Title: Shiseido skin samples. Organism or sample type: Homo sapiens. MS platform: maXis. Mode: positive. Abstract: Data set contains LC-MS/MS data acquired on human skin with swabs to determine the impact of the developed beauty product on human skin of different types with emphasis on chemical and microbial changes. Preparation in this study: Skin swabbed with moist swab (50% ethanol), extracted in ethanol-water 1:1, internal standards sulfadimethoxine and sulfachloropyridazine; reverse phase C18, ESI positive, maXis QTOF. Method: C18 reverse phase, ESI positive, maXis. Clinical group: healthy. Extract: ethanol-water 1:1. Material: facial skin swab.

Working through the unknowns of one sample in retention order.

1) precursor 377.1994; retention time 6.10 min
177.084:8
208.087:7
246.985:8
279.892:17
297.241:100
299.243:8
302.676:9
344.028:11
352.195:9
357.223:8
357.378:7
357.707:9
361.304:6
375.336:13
Mass differences fit SO3 to 297.241. Ion formula probably C16H34NaO6S+. A better scan would help confirm this. Confidence 0.73.
Ranked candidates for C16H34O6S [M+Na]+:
  2-(2-dodecoxyethoxy)ethyl hydrogen sulfate, CCCCCCCCCCCCOCCOCCOS(=O)(=O)O (26%)
  not listed (74%)

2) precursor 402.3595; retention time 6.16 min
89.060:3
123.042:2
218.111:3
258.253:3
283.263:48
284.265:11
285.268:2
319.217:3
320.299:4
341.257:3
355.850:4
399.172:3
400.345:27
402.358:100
Tentatively 2-hexadecanoyloxyethyl-bis(2-hydroxyethyl)-methylazanium, CCCCCCCCCCCCCCCC(=O)OCC[N+](C)(CCO)CCO or a related isomer (C23H48NO4, [M]+). A better scan would help confirm this. Confidence 0.64.
Ranked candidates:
  2-hexadecanoyloxyethyl-bis(2-hydroxyethyl)-methylazanium, CCCCCCCCCCCCCCCC(=O)OCC[N+](C)(CCO)CCO as [M]+ (64%)
  2-[2-[2-(methylamino)ethoxy]ethoxy]ethyl hexadecanoate, CCCCCCCCCCCCCCCC(=O)OCCOCCOCCNC as [M+H]+ (3%)
  not listed (33%)

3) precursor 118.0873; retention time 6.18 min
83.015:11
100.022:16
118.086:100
Ion formula probably C5H12NO2+. A better scan would help confirm this.

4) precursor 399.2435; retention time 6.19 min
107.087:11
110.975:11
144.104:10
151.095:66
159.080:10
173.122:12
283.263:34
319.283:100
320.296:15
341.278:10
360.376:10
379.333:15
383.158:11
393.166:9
C18H39O7S+; most likely C18H38O7S as [M+H]+. No structure assigned. A better scan would help confirm this. Confidence 0.91.
Ranked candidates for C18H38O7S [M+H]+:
  2-[2-(2-dodecoxyethoxy)ethoxy]ethyl hydrogen sulfate, CCCCCCCCCCCCOCCOCCOCCOS(=O)(=O)O (50%)
  not listed (50%)

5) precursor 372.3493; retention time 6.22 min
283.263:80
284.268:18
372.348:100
Ion formula probably C22H46NO3+. Confidence 0.71.

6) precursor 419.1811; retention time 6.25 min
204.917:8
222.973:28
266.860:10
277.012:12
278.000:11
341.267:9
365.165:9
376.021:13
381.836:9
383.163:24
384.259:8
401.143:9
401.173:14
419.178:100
Mass differences fit H2O to 401.173, 2 H2O to 383.163. No formula scored well. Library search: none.

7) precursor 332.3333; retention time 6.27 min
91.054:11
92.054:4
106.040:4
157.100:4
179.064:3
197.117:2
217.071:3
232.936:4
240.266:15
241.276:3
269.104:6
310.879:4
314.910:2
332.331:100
[M]+ of C23H42N; probably Benzyl-dimethyl-tetradecylammonium, CCCCCCCCCCCCCC[N+](C)(C)Cc1ccccc1 or a near isomer.

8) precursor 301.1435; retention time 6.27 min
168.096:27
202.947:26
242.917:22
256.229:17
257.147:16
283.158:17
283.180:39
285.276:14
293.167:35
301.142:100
The ion is C16H22NaO4+. Another ion of the same compound would help confirm this. Some main peaks are unassigned, so the spectrum may be mixed.

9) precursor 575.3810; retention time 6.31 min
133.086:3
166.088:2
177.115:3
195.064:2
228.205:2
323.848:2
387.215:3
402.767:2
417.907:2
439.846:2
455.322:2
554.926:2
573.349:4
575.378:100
Ion formula probably C28H56NaO10+. Another ion of the same compound would help confirm this.

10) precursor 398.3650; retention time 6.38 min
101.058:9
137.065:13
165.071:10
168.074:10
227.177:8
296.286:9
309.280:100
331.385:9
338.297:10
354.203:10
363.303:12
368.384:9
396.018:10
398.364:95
Ion formula probably C24H48NO3+. A better scan would help confirm this. Confidence 0.79.

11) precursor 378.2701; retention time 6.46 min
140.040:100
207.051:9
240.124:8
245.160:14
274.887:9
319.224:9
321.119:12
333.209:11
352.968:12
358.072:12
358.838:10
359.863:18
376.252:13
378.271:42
Ion formula probably C19H40NO4S+. A better scan would help confirm this. Some main peaks are unassigned, so the spectrum may be mixed.

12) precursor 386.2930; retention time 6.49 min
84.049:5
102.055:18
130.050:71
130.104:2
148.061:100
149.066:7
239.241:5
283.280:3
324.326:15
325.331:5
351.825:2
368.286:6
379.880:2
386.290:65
The ion is C21H40NO5+. A better scan would help confirm this. Confidence 0.96.
Ranked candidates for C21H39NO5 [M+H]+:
  N-Palmitoyl glutamic acid, CCCCCCCCCCCCCCCC(=O)NC(CCC(=O)O)C(=O)O (18%)
  not listed (82%)

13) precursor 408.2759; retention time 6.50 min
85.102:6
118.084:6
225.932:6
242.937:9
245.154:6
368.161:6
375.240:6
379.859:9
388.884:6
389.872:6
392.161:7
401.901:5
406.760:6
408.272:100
Ion formula probably C21H39NNaO5+. Another ion of the same compound would help confirm this.

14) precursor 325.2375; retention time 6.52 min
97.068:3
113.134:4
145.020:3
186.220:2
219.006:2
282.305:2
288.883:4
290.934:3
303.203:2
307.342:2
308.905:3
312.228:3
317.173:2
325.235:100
The ion is C17H34NaO4+. Another ion of the same compound would help confirm this.

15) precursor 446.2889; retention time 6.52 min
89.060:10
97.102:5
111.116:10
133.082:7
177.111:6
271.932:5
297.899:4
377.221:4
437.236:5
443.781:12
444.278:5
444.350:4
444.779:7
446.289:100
Low-mass fragments fit 111.116 C8H15+, 97.102 C7H13+, 89.060 C4H9O2+. Often a marker: 89.060 (polyethylene glycol unit); isomers are possible. No formula scored well. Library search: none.

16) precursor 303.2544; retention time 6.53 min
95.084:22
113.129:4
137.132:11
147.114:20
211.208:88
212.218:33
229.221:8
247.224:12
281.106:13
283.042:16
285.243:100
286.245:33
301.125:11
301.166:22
Mass differences fit H2O to 285.243. Probably MG 14:0, C17H34O4, as [M+H]+. A better scan would help confirm this. Confidence 0.83.

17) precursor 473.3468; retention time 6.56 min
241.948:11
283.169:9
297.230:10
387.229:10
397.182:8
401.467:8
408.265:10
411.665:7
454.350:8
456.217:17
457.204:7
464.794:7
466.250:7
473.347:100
Ion formula probably C24H50NaO7+. Another ion of the same compound would help confirm this.

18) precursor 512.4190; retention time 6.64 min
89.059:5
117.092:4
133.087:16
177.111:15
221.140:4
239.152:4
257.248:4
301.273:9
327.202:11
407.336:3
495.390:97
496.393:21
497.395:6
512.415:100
Mass differences fit NH3 to 495.390. Tentatively Dodecylheptaglycol, CCCCCCCCCCCCOCCOCCOCCOCCOCCOCCOCCO or a related isomer (C26H54O8, [M+NH4]+). Confidence 0.68.
Ranked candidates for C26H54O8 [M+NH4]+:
  Dodecylheptaglycol, CCCCCCCCCCCCOCCOCCOCCOCCOCCOCCOCCO (68%)
  not listed (32%)

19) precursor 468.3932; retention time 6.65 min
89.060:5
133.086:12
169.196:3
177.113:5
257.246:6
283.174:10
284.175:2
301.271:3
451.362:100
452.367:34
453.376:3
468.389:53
[M+NH4]+ of C24H50O7; probably Hexaethylene glycol monododecyl ether, CCCCCCCCCCCCOCCOCCOCCOCCOCCOCCO or a near isomer. Confidence 0.70.
Ranked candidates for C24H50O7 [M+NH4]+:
  Hexaethylene glycol monododecyl ether, CCCCCCCCCCCCOCCOCCOCCOCCOCCOCCO (70%)
  not listed (30%)

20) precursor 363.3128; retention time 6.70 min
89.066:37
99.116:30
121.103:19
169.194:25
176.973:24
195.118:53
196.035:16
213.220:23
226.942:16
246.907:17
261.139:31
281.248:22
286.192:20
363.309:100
The ion is C20H43O5+. A better scan would help confirm this.

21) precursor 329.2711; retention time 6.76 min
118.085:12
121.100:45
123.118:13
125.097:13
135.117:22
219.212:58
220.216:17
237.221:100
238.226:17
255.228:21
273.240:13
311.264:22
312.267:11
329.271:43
Probably MG 16:1, C19H36O4, as [M+H]+. Confidence 0.79.

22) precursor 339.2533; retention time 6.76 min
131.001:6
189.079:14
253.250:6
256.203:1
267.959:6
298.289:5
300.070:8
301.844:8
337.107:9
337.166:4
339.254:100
Mass differences fit C3H2O3 to 253.250. Ion formula probably C18H36NaO4+. Another ion of the same compound would help confirm this.

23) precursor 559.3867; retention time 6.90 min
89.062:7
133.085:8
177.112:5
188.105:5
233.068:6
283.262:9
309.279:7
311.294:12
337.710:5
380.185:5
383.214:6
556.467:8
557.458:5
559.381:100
Tentatively CCCCCCCCCCCCCC(=O)OCCOCCOCCOCCOCCOCCOCCO or a related isomer (C28H56O9, [M+Na]+). Another ion of the same compound would help confirm this. Confidence 0.60.

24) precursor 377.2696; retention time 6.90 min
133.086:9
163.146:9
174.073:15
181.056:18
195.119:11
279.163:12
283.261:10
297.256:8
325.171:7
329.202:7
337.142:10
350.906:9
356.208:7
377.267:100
Ion formula probably C21H38NaO4+. Another ion of the same compound would help confirm this.

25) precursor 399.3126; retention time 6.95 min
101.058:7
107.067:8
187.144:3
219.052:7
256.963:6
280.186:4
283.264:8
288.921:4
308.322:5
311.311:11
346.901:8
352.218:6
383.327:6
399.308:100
The ion is C21H44NaO5+. Another ion of the same compound would help confirm this.

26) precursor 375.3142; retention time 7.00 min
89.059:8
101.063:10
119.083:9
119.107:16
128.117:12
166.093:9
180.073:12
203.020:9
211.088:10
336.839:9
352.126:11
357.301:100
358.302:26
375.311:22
Mass differences fit H2O to 357.301. Low-mass fragments fit 119.107 C6H15O2+, 89.059 C4H9O2+. Tentative formulas, best first: C21H43O5+, score 0.30; C22H39N4O+, score 0.08. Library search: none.

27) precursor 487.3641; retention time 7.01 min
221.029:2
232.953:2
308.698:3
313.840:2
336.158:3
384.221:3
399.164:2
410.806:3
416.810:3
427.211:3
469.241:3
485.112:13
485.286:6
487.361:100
Ion formula probably C25H52NaO7+. Another ion of the same compound would help confirm this.

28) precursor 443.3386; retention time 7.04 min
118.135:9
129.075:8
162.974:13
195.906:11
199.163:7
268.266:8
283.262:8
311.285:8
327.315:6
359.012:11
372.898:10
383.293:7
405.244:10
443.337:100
The ion is C23H48NaO6+. Another ion of the same compound would help confirm this.

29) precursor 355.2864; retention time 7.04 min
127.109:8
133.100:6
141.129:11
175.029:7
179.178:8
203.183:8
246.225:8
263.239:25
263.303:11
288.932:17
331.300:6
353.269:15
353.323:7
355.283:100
The ion is C21H39O4+. A better scan would help confirm this.
